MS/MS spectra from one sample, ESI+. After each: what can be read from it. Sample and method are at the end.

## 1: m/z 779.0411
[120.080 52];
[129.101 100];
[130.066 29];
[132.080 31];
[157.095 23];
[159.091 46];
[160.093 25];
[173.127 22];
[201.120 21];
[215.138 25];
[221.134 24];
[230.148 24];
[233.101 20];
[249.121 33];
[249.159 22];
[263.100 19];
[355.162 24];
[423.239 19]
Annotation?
By mass alone: 132.080 C9H10N+, 130.066 C9H8N+. No formula scored well. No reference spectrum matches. It comes off at 6.1 min.

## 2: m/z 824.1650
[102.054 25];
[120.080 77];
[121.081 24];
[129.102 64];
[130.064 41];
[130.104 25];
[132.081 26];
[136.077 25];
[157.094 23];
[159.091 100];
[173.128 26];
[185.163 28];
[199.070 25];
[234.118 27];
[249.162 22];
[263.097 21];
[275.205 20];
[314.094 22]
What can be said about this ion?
By mass alone: 132.081 C9H10N+, 120.080 C8H10N+, 102.054 C4H8NO2+. No formula scored well. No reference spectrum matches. It comes off at 6.1 min.

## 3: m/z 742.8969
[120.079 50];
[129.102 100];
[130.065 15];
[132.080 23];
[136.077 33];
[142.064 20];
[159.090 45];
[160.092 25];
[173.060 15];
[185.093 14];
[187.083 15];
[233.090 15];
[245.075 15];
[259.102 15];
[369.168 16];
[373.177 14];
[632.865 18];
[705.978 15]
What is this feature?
By mass alone: 136.077 C8H10NO+, 130.065 C9H8N+. No formula scored well. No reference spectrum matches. It comes off at 6.1 min.

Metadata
Instrument: maXis
Sample metadata: method: aqueous extract, maXis; run type: blank
Dataset: Human dataset
MassIVE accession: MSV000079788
